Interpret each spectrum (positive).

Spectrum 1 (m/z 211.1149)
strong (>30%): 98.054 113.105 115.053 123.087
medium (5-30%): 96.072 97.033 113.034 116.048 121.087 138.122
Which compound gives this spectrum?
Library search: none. No confident formula. RT 268 s.

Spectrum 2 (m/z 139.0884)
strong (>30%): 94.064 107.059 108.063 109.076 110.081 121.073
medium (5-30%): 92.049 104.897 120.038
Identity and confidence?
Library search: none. No confident formula. Mass differences fit CH2O to 109.076. Small ions: 92.049 C6H6N+. RT 268 s.

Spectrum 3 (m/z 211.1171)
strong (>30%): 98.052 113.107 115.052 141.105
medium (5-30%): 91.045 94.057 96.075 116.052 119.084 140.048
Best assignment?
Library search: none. No confident formula. Small ions: 113.107 C6H13N2+. RT 274 s.

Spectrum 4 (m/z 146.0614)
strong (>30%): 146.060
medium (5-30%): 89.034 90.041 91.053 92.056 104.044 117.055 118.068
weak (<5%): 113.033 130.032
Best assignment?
Ion formula C9H8NO+; adduct and structure open. This scan alone may not settle the call. RT 306 s.

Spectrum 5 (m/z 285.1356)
strong (>30%): 110.073 285.133 [precursor]
medium (5-30%): 93.044 [C5H5N2+] 103.053 [C8H7+] 120.077 [C3H10N3O2+] 257.137 [C14H17N4O+] 268.105 [C15H14N3O2+]
weak (<5%): 95.057 130.065 [C9H8N+] 267.121 [C15H15N4O+]
Identity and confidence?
Best ion formula, uncertain: C15H17N4O2+. Class: Carboxylic acids and derivatives. (p = 0.86). RT 266 s.
Possible structures (probability): 0.30 Phe-his, NC(Cc1ccccc1)C(=O)NC(Cc1cnc[nH]1)C(=O)O as [M+H-H2O]+; 0.30 CYCLO(-HIS-PHE), O=C1NC(Cc2cnc[nH]2)C(=O)NC1Cc1ccccc1 as [M+H]+; 0.40 none of these

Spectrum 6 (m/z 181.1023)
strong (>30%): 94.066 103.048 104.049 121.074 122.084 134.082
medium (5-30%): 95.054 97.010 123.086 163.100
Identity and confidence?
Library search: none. No confident formula. RT 302 s.

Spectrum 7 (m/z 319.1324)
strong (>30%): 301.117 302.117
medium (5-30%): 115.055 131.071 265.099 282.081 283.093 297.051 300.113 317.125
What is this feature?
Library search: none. No confident formula. Mass differences fit H2O to 301.117, 3 H2O to 265.099. RT 305 s.

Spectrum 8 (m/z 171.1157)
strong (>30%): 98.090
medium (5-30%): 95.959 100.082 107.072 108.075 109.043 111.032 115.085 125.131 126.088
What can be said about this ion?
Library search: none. No confident formula. RT 284 s.

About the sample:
MS platform: micrOTOF-Q II
Preparation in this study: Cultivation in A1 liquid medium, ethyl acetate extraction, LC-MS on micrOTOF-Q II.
Sample metadata: run type: medium control; method: micrOTOF-Q II; material: bacterial culture extract; extract: ethyl acetate; medium: A1 liquid medium
Study: Marine Bacteria from Sao / Brazil
Repository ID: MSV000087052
